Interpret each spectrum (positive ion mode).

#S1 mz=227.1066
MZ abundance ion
91.054 0.16 C7H7+
117.070 0.32 C9H9+
121.065 0.14 C8H9O+
129.070 0.06 C10H9+ (loss of C5H6O2)
131.086 0.06 C10H11+ (loss of C5H4O2)
135.044 0.06 C8H7O2+ (loss of C7H8)
143.086 0.08 C11H11+ (loss of C4H4O2)
149.060 0.26 C9H9O2+ (loss of C6H6)
167.085 0.08 C13H11+ (loss of C2H4O2)
227.106 1.00 C15H15O2+ (precursor)
Annotation: [M+H]+ of C15H14O2; best candidate, uncertain: Pinosylvin methyl ether, COc1cc(O)cc(C=Cc2ccccc2)c1. RT 295 s.
Candidates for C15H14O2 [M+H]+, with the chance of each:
  Pinosylvin methyl ether, COc1cc(O)cc(C=Cc2ccccc2)c1, p=0.65
  C=C1C(OC)=CC(=O)C1C=Cc1ccccc1, p=0.04
  5-methoxy-2-[(E)-2-phenylethenyl]phenol, COc1ccc(C=Cc2ccccc2)c(O)c1, p=0.03
  something else, p=0.28

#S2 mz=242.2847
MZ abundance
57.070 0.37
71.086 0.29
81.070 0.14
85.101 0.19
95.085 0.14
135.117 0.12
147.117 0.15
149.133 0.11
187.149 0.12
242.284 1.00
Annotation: Ion formula probably C16H36N+. RT 304 s.

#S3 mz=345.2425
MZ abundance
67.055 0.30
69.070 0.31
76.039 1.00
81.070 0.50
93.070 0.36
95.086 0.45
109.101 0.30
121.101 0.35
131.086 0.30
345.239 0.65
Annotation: Small ions: 131.086 C10H11+, 121.101 C9H13+, 109.101 C8H13+, 95.086 C7H11+, 93.070 C7H9+, 81.070 C6H9+, 76.039 C2H6NO2+, 69.070 C5H9+, 67.055 C5H7+. RT 327 s.

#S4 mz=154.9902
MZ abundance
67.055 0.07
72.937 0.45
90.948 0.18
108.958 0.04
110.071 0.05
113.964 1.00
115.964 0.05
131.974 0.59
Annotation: Likely inorganic or metal-containing ion. RT 323 s.

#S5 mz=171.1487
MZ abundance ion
55.055 0.14 C4H7+
72.045 0.56 C3H6NO+ (loss of C6H13N)
83.086 0.23 C6H11+ (loss of C3H8N2O)
89.071 0.84 C3H9N2O+ (loss of C6H10)
130.967 0.24
131.930 0.14
148.977 0.52
149.940 0.49
150.014 0.14
171.149 1.00 C9H19N2O+ (precursor)
Annotation: [M+H]+ of C9H18N2O; best candidate, uncertain: 3-Cyclohexyl-1,1-dimethylurea, CN(C)C(=O)NC1CCCCC1. RT 296 s.
Candidates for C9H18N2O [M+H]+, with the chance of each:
  3-Cyclohexyl-1,1-dimethylurea, CN(C)C(=O)NC1CCCCC1, p=0.59
  something else, p=0.41

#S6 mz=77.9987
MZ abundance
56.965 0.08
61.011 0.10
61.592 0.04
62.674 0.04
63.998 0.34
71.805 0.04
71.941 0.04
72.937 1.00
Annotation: Likely inorganic or metal-containing ion. A better scan would help confirm this. RT 311 s.

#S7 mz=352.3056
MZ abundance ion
57.070 0.32 C4H9+
71.086 0.53 C5H11+
85.101 0.48 C6H13+
89.060 1.00
133.086 0.55
195.123 0.61 C8H19O5+
230.139 0.31
256.003 1.00
330.040 0.60
335.277 0.49 C18H39O5+ (loss of NH3)
Annotation: Ion formula probably C18H42NO5+. RT 311 s.

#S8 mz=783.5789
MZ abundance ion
145.101 0.29 C11H13+
309.257 0.82 C23H33+
310.260 0.28
337.252 0.29 C24H33O+
355.263 0.99 C24H35O2+
356.266 0.33
357.278 0.99 C24H37O2+
373.273 1.00 C24H37O3+
374.277 0.36
391.284 0.33 C24H39O4+
Annotation: Ion formula probably C48H79O8+. RT 288 s.
Candidates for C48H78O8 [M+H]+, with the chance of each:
  CC(CCC(=O)OC1CCC2(C)C(C1)CC(O)C1C2CC(O)C2(C)C(C(C)CCC(=O)O)CCC12)C1CCC2C3CCC4CC(O)CCC4(C)C3CC(O)C12C, p=0.29
  CC(CCC(=O)O)C1CCC2C3C(O)CC4CC(OC(=O)CCC(C)C5CCC6C7C(O)CC8CC(O)CCC8(C)C7CC(O)C56C)CCC4(C)C3CCC12C, p=0.14
  CC(CCC(=O)OC1CCC2(C)C(C1)CC(O)C1C2CC(O)C2(C)C(C(C)CCC(=O)O)CCC12)C1CCC2C3C(O)CC4CC(O)CCC4(C)C3CCC12C, p=0.04
  something else, p=0.53

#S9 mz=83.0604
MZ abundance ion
55.055 0.17
56.050 1.00 C3H6N+ (loss of HCN)
56.965 0.26
60.958 0.18
71.029 0.18
72.028 0.03
72.937 0.14
83.060 0.88 C4H7N2+ (precursor)
Annotation: [M+H]+ of C4H6N2; best candidate, uncertain: Fomepizole, Cc1cn[nH]c1. RT 292 s.
Candidates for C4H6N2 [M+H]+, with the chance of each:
  Fomepizole, Cc1cn[nH]c1, p=0.67
  4-methylimidazole, Cc1cnc[nH]1, p=0.07
  something else, p=0.26

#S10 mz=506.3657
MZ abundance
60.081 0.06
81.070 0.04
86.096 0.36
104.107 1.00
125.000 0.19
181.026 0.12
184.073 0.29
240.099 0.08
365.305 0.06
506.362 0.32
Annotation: Small ions: 104.107 C5H14NO+, 86.096 C5H12N+, 60.081 C3H10N+. RT 321 s.

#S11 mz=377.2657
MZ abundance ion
81.070 0.83 C6H9+
95.085 0.65 C7H11+
105.070 0.65 C8H9+
117.070 0.81 C9H9+
119.086 0.63 C9H11+
131.086 1.00 C10H11+
145.101 0.64 C11H13+
267.210 0.58 C20H27+
285.221 0.86 C20H29O+ (loss of C3H8O3)
377.269 0.71 C23H37O4+ (precursor)
Annotation: Likely the lipid MG 20:5 (C23H36O4, [M+H]+). RT 310 s.

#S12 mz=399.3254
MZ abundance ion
81.070 0.51 C6H9+
95.085 0.63 C7H11+
107.085 0.35 C8H11+
109.101 0.45 C8H13+
121.101 0.37 C9H13+
135.117 0.52 C10H15+
149.132 0.39 C11H17+
161.132 0.43 C12H17+
215.179 0.38 C16H23+
399.325 1.00 C27H43O2+ (precursor)
Annotation: Likely formula C27H46O4 ([M+H-2H2O]+, ion C27H43O2+). RT 324 s.
Candidates, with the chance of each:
  3beta,7beta-Dihydroxy-5beta-cholestan-26-oic acid, CC(CCCC(C)C1CCC2C3C(O)CC4CC(O)CCC4(C)C3CCC12C)C(=O)O as [M+H-2H2O]+, p=0.21
  3-hydroxy-5-cholestenoic acid, CC(CCCC(C)C1CCC2C3CC=C4CC(O)CCC4(C)C3CCC12C)C(=O)O as [M+H-H2O]+, p=0.20
  something else, p=0.59

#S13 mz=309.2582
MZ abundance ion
107.086 0.07 C8H11+
145.101 0.50 C11H13+
146.105 0.07
149.132 0.19 C11H17+
199.148 0.09 C15H19+
201.164 0.09 C15H21+
213.164 0.07 C16H21+ (loss of C7H12)
215.179 0.09 C16H23+ (loss of C7H10)
227.179 0.08 C17H23+ (loss of C6H10)
309.257 1.00 C23H33+ (precursor)
Annotation: Ion formula probably C23H33+. RT 290 s.

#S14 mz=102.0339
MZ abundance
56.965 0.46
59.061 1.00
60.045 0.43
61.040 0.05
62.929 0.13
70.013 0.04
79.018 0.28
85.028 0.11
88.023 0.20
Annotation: No confident match or formula. RT 299 s.

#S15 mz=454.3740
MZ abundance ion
57.070 0.30 C4H9+
71.086 0.26 C5H11+
85.028 0.36 C4H5O2+
85.101 0.24 C6H13+
89.060 1.00 C4H9O2+
133.086 0.50 C6H13O3+
177.112 0.18 C8H17O4+
283.174 0.12 C12H27O7+
313.272 0.09
437.348 0.17 C23H49O7+ (loss of NH3)
Annotation: [M+NH4]+ of C23H48O7; a weak lead is CCCCCCCCCCCOCCOCCOCCOCCOCCOCCO or something close to it. RT 325 s.
Candidates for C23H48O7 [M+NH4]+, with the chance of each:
  CCCCCCCCCCCOCCOCCOCCOCCOCCOCCO, p=0.61
  something else, p=0.39

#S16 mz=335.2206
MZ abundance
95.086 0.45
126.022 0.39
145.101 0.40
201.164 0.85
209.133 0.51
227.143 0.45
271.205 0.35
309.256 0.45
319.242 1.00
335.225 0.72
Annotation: Mass differences fit CH2O2 + H2O to 271.205. Small ions: 145.101 C11H13+, 95.086 C7H11+. RT 289 s.

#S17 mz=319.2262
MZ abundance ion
60.045 0.53
81.070 0.92 C6H9+
93.070 0.55 C7H9+
107.085 0.60 C8H11+
121.101 0.87 C9H13+
123.117 0.66 C9H15+
133.101 0.53 C10H13+
139.112 0.79 C9H15O+
165.091 0.55 C10H13O2+
273.221 1.00 C19H29O+ (loss of CH2O2)
Annotation: Likely formula C20H30O3 ([M+H]+, ion C20H31O3+). Likely class: Prenol lipids. RT 297 s.
Candidates, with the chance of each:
  Steviol, C=C1CC23CCC4C(C)(C(=O)O)CCCC4(C)C2CCC1(O)C3 as [M+H]+, p=0.10
  Isosteviol, CC12CCC3C(CCC4C(C)(C(=O)O)CCCC34C)(CC1=O)C2 as [M+H]+, p=0.08
  C=C1CCC2C(C)(C(=O)O)CCCC2(C)C1CCC(=CCO)CO as [M+H-H2O]+, p=0.06
  C=C1CCC2C(C)(C(=O)O)CCCC2(C)C1CCC1=CCOC1 as [M+H]+, p=0.03
  something else, p=0.73

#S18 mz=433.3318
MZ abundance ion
59.050 0.31 C3H7O+
81.070 0.28 C6H9+
95.085 0.31 C7H11+
107.086 0.24 C8H11+
109.101 0.30 C8H13+
147.117 0.22 C11H15+
159.117 0.24 C12H15+
379.300 0.31 C27H39O+ (loss of 3 H2O)
397.310 1.00 C27H41O2+ (loss of 2 H2O)
398.313 0.44
Annotation: [M+H-H2O]+ of C27H46O5; a weak lead is trihydroxycholestanoic acid, CC(CCCC(C)C1CCC2C3C(O)CC4CC(O)CCC4(C)C3CC(O)C12C)C(=O)O or something close to it. RT 317 s.
Candidates, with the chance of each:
  3beta,4beta-dihydroxycholest-5-en-26-oate, CC(CCCC(C)C1CCC2C3CC=C4C(O)C(O)CCC4(C)C3CCC12C)C(=O)O as [M+H]+, p=0.05
  trihydroxycholestanoic acid, CC(CCCC(C)C1CCC2C3C(O)CC4CC(O)CCC4(C)C3CC(O)C12C)C(=O)O as [M+H-H2O]+, p=0.04
  CC(CCCC(C)C1CC(O)C2C3C(O)CC4CC(O)CCC4(C)C3CCC12C)C(=O)O as [M+H-H2O]+, p=0.03
  CC(CCCC(C)C1C(O)CC2C3C(O)CC4CC(O)CCC4(C)C3CCC21C)C(=O)O as [M+H-H2O]+, p=0.03
  something else, p=0.85

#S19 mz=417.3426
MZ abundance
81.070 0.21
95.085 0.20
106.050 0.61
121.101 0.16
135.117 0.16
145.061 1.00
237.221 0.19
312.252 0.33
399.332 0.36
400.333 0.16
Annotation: Mass differences fit H2O to 399.332. Small ions: 135.117 C10H15+, 121.101 C9H13+, 106.050 C3H8NO3+, 95.085 C7H11+, 81.070 C6H9+. Tentative formulas, best first: C21H45N4O4+, score 0.11. RT 308 s.

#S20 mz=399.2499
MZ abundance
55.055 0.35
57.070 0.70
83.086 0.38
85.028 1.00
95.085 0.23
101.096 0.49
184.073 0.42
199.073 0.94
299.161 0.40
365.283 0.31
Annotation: Small ions: 95.085 C7H11+, 85.028 C4H5O2+, 83.086 C6H11+, 57.070 C4H9+, 55.055 C4H7+. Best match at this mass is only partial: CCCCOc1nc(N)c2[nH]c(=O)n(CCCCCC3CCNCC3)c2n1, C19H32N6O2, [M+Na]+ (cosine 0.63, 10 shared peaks). RT 321 s.

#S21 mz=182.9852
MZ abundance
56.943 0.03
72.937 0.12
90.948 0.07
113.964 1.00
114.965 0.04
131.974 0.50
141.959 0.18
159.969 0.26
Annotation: Likely inorganic or metal-containing ion. RT 287 s.

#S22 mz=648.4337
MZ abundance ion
71.086 0.24 C5H11+
87.044 0.47 C4H7O2+
89.060 0.23 C4H9O2+
103.039 1.00 C4H7O3+
131.071 0.16 C6H11O3+
180.102 0.30 C10H14NO2+
184.073 0.24 C9H12O4+•
291.231 0.18 C19H31O2+
301.154 0.60 C14H23NO6+•
303.169 0.24
Annotation: Composition C33H62NO11+; not identified further. A better scan would help confirm this. RT 327 s.

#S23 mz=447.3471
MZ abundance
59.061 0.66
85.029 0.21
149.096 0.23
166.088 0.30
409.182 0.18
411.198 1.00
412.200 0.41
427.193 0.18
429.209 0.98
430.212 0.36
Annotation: Composition C28H47O4+; not identified further. A better scan would help confirm this. Much of the strong signal is not assigned to this ion. RT 303 s.

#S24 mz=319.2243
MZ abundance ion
57.070 0.26 C4H9+
67.055 0.22 C5H7+
69.070 0.27 C5H9+
71.086 0.28 C5H11+
81.070 0.36 C6H9+
93.070 0.30 C7H9+
95.085 0.37 C7H11+
107.085 0.21 C8H11+
303.231 0.29
319.224 1.00 C18H32NaO3+ (precursor)
Annotation: Likely formula C18H32O3 ([M+Na]+, ion C18H32NaO3+). RT 328 s.

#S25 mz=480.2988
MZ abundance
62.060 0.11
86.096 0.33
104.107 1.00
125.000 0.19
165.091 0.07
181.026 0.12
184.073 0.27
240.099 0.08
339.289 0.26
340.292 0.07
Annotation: Small ions: 104.107 C5H14NO+, 86.096 C5H12N+, 62.060 C2H8NO+. RT 317 s.

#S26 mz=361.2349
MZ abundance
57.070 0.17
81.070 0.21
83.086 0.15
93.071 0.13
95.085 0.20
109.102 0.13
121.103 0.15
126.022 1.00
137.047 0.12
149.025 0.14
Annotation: Ion formula probably C20H34NaO4+. A better scan would help confirm this. RT 311 s.

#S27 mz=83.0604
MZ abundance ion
56.050 1.00 C3H6N+ (loss of HCN)
57.053 0.04
83.060 0.63 C4H7N2+ (precursor)
Annotation: Likely formula C4H6N2 ([M+H]+, ion C4H7N2+). RT 325 s.
Candidates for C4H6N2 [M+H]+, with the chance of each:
  Fomepizole, Cc1cn[nH]c1, p=0.29
  4-methylimidazole, Cc1cnc[nH]1, p=0.08
  1-Methylimidazole, Cn1ccnc1, p=0.08
  2-Methylimidazole, Cc1ncc[nH]1, p=0.04
  something else, p=0.51

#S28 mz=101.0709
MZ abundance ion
56.965 0.16
59.061 1.00 C2H7N2+ (loss of C2H2O)
60.045 0.28 C2H6NO+ (loss of C2H3N)
79.018 0.09
85.028 0.03
88.023 0.07
89.002 0.05
98.007 0.04
101.071 0.06 C4H9N2O+ (precursor)
Annotation: Likely formula C4H8N2O ([M+H]+, ion C4H9N2O+). RT 306 s.
Candidates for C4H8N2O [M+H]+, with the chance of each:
  N-(1-aminoethenyl)acetamide, C=C(N)NC(C)=O, p=0.19
  N-(methyliminomethyl)acetamide, CN=CNC(C)=O, p=0.07
  something else, p=0.74

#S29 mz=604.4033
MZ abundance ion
71.086 0.25 C5H11+
85.101 0.15 C6H13+
87.044 0.54 C4H7O2+
89.060 0.18 C4H9O2+
103.039 1.00 C4H7O3+
121.065 0.13 C8H9O+
131.070 0.19 C6H11O3+
165.091 0.12 C10H13O2+
175.096 0.12 C8H15O4+
291.231 0.16 C19H31O2+
Annotation: [M+NH4]+ of C31H54O10; a weak lead is CCCCCCCCCc1ccc(OCCOCCOCCOCCOCCOCCOCCOCC(=O)O)cc1 or something close to it. Likely class: Phenol ethers. RT 326 s.
Candidates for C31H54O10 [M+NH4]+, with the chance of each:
  CCCCCCCCCc1ccc(OCCOCCOCCOCCOCCOCCOCCOCC(=O)O)cc1, p=0.39
  CCC(C)CCC(CC)c1ccc(OCCOCCOCCOCCOCCOCCOCCOCC(=O)O)cc1, p=0.05
  CCCCCCC(C)(C)c1ccc(OCCOCCOCCOCCOCCOCCOCCOCC(=O)O)cc1 (in silico), p=0.03
  something else, p=0.53

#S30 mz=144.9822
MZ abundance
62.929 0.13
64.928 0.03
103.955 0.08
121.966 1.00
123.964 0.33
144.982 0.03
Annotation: Likely inorganic or metal-containing ion. RT 306 s.

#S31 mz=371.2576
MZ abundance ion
97.065 0.09 C6H9O+
121.101 0.08 C9H13+
135.117 0.08 C10H15+
161.096 0.11 C11H13O+
175.112 0.09 C12H15O+
217.158 0.10 C15H21O+
235.169 0.42 C15H23O2+
236.172 0.08
353.247 0.09 C24H33O2+ (loss of H2O)
371.258 1.00 C24H35O3+ (precursor)
Annotation: [M+H]+ of C24H34O3, probably 3-oxochola-4,6-dien-24-oate, CC(CCC(=O)O)C1CCC2C3C=CC4=CC(=O)CCC4(C)C3CCC12C. RT 315 s.
Candidates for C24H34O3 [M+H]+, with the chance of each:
  3-oxochola-4,6-dien-24-oate, CC(CCC(=O)O)C1CCC2C3C=CC4=CC(=O)CCC4(C)C3CCC12C, p=0.86
  C=CCC1CC2=CC(=O)CCC2(C)C2CCC3(C)C(CC(=O)O)CCC3C12, p=0.03
  something else, p=0.11

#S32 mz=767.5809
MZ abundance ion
81.070 0.07 C6H9+
135.117 0.08 C10H15+
161.132 0.06 C12H17+
195.138 0.07 C12H19O2+
215.179 0.09 C16H23+
221.153 0.06 C14H21O2+
321.257 0.06 C24H33+
339.268 0.14 C24H35O+
357.278 1.00 C24H37O2+
358.282 0.29
Annotation: [M+H]+ of C48H78O7; a weak lead is CC(CCC(=O)OC1CCC2(C)C(CCC3C2CC(O)C2(C)C(C(C)CCC(=O)O)CCC32)C1)C1CCC2C3CCC4CC(O)CCC4(C)C3CC(O)C12C or something close to it. RT 302 s.

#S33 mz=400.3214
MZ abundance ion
81.070 0.26 C6H9+
95.085 0.29 C7H11+
109.101 0.21 C8H13+
121.101 0.17 C9H13+
135.117 0.26 C10H15+
137.046 1.00 C7H7NO2+•
149.096 0.20 C10H13O+
149.133 0.23 C11H17+
323.273 0.18 C24H35+ (loss of C2H7NO2)
359.294 0.24 C24H39O2+ (loss of C2H3N)
Annotation: Ion formula probably C26H42NO2+. RT 327 s.

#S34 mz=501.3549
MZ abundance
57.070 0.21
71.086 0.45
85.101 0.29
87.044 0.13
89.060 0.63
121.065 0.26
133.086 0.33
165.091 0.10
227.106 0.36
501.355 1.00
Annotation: Small ions: 89.060 C4H9O2+, 87.044 C4H7O2+, 85.101 C6H13+, 71.086 C5H11+, 57.070 C4H9+. RT 321 s.

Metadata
Organism or sample type: Mus musculus
Mass spectrometer: Q-Exactive
Preparation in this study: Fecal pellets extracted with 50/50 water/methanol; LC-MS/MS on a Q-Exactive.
Extract: 50/50 water/methanol
Genotype: LDLR knockout
Material: feces
Medium: high-fat diet
Time: collection 9
Cage: 1
Dose: 8 weeks
Latitude and longitude as deposited: 32.84 N, 117.26 W
Setting: In chamber
Treatment: intermittent hypoxia (IHH)
Project: Mouse Fecal Metabolites
Accession: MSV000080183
